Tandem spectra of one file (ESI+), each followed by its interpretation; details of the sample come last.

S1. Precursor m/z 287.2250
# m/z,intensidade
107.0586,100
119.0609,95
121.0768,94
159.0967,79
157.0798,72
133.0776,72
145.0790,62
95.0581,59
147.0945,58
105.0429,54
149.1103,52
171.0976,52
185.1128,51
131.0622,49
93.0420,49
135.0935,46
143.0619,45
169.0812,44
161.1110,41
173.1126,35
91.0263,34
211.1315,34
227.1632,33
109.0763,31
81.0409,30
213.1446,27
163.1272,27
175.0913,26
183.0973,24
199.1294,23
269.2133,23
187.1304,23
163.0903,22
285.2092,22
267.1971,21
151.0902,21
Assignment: Mass differences fit H2O to 269.2133. Low-mass fragments fit 119.0609 C7H7N2+, 109.0763 C6H9N2+. RT = 442 s

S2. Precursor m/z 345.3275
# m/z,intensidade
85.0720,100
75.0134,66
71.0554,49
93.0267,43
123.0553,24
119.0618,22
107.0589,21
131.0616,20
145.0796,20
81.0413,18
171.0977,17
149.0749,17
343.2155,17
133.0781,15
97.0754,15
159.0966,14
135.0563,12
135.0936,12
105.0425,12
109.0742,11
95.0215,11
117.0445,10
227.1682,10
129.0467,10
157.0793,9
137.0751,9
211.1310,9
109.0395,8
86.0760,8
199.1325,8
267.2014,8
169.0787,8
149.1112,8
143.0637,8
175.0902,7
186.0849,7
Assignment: Low-mass fragments fit 123.0553 C6H7N2O+, 117.0445 C7H5N2+, 109.0395 C5H5N2O+. RT = 444 s

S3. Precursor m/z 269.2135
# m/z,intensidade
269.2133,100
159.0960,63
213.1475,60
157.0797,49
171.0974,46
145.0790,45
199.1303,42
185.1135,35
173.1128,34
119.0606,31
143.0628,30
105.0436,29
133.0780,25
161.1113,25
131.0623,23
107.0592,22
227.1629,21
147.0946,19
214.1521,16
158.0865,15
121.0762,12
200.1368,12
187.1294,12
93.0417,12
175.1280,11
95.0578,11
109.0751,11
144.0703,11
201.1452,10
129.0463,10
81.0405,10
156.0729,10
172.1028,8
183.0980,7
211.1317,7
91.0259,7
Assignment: No confident match or formula. RT = 453 s

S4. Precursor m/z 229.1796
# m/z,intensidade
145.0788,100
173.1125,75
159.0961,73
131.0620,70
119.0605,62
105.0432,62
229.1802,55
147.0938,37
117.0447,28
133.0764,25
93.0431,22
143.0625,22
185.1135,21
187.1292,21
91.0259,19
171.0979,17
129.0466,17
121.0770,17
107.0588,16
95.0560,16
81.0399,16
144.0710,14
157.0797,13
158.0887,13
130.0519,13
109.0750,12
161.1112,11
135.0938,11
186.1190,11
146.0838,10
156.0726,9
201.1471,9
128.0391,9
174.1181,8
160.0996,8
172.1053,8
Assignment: No confident match or formula. RT = 454 s

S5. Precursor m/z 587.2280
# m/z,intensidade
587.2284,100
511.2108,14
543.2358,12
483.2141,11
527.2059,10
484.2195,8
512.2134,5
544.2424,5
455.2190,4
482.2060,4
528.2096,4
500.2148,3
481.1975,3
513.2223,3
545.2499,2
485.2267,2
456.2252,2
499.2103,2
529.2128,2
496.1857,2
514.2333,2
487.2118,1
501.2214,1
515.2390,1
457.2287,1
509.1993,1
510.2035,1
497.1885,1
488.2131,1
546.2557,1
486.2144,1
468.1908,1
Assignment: Formula candidates: C26H39N2O11S+ (83% of fragment height). Mass differences fit CO2 to 543.2358, C2H4O2 to 527.2059. RT = 458 s

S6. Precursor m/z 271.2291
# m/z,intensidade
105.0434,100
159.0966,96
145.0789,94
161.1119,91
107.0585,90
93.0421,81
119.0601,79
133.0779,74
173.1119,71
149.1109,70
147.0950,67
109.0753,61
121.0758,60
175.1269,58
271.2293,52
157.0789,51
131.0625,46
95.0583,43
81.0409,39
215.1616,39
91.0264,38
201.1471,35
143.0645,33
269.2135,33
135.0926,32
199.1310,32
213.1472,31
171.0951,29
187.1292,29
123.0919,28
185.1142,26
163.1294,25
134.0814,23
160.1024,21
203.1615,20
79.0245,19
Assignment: Unassigned. RT = 458 s

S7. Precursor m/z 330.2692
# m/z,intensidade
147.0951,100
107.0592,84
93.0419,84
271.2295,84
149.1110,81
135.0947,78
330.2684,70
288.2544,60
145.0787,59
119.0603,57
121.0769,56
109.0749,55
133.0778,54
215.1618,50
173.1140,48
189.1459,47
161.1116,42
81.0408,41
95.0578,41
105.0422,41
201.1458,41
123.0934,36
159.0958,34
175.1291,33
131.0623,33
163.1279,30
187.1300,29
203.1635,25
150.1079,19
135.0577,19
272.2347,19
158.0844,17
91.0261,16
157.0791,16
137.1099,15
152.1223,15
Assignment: Low-mass fragments fit 119.0603 C7H7N2+. RT = 459 s

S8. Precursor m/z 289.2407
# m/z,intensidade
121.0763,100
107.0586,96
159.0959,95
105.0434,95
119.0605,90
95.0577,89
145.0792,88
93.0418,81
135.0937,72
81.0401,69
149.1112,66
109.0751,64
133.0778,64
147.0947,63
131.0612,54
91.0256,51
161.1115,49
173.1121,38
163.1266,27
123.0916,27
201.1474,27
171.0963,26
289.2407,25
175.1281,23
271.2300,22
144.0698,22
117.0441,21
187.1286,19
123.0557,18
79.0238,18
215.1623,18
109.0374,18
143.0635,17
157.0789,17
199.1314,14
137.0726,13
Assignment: Mass differences fit H2O to 271.2300. Low-mass fragments fit 121.0763 C7H9N2+, 119.0605 C7H7N2+. RT = 460 s

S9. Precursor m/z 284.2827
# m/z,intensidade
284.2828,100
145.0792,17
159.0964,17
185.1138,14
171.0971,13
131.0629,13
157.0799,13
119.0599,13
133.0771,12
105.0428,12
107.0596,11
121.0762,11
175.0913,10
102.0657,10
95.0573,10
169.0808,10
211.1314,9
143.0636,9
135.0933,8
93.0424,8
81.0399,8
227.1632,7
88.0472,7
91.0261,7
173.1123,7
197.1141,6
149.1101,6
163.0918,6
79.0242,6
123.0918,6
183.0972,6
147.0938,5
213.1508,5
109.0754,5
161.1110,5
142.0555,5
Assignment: No annotation. RT = 471 s

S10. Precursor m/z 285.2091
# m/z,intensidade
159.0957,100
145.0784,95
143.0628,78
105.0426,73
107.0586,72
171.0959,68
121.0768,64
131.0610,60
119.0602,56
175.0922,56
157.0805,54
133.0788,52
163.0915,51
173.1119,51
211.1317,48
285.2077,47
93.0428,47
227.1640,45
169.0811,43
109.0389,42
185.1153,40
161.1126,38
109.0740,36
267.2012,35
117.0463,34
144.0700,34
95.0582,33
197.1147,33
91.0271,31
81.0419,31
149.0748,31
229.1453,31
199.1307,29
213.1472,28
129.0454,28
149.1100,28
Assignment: Mass differences fit C4H8 to 229.1453. Low-mass fragments fit 119.0602 C7H7N2+. RT = 473 s

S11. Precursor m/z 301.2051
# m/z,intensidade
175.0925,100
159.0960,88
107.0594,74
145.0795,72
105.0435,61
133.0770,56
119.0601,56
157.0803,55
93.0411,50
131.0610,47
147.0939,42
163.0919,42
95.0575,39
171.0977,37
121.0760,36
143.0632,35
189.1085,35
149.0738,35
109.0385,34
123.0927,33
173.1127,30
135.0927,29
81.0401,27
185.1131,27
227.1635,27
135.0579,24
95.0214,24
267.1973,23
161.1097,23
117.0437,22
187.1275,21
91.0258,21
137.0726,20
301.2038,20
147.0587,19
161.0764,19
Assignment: No annotation. RT = 475 s

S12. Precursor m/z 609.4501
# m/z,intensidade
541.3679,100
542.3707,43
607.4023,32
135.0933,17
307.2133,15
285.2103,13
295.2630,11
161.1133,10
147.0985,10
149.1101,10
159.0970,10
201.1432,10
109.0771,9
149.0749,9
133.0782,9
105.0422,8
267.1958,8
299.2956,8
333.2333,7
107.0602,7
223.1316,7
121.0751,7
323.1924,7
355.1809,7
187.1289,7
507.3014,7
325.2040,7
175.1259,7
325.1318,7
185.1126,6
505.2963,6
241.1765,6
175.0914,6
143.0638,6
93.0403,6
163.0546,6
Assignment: Low-mass fragments fit 163.0546 C13H7+, 107.0602 C6H7N2+. RT = 483 s

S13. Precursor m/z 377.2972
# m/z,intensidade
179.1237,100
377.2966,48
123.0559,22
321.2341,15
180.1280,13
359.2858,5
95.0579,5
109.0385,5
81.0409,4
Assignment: Mass differences fit C4H8 to 321.2341. Low-mass fragments fit 123.0559 C6H7N2O+. RT = 484 s

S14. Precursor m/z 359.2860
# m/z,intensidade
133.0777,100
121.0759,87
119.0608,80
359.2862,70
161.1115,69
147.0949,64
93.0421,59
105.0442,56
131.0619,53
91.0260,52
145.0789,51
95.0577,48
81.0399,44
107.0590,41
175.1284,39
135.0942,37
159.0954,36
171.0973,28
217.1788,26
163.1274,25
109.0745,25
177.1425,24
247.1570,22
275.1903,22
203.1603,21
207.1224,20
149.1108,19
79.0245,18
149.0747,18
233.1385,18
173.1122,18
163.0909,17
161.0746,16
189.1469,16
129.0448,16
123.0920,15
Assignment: Low-mass fragments fit 129.0448 C8H5N2+, 123.0920 C7H11N2+, 121.0759 C7H9N2+, 119.0608 C7H7N2+, 105.0442 C6H5N2+. RT = 485 s

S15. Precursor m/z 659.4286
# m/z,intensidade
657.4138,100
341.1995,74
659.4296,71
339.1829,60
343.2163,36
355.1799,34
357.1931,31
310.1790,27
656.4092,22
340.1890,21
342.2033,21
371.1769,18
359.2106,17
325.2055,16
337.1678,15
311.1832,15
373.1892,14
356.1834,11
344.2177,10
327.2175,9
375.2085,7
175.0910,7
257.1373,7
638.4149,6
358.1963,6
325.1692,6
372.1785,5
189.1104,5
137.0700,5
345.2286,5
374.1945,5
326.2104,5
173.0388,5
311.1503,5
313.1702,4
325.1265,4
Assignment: Best ion formula, uncertain: C40H60NaO6+. This scan alone may not settle the call. RT = 486 s

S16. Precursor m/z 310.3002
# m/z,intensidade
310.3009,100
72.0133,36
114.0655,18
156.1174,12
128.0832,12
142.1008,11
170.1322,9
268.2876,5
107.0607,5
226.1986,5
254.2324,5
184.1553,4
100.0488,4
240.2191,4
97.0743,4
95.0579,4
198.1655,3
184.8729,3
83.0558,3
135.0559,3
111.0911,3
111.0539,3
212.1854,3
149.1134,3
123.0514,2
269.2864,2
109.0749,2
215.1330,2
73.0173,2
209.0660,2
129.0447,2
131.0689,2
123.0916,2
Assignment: Low-mass fragments fit 107.0607 C6H7N2+. RT = 489 s

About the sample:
Organism: Sarcophyton glaucum
Acquired on: maXis
Sample metadata: material: soft coral, dried; extract: dichloromethane-methanol (1:1); setting: marine, 5-30 m depth; method: C18 reverse phase, ESI positive, maXis
Project: Indonesian Marine Soft Coral in Sabang Island 2020
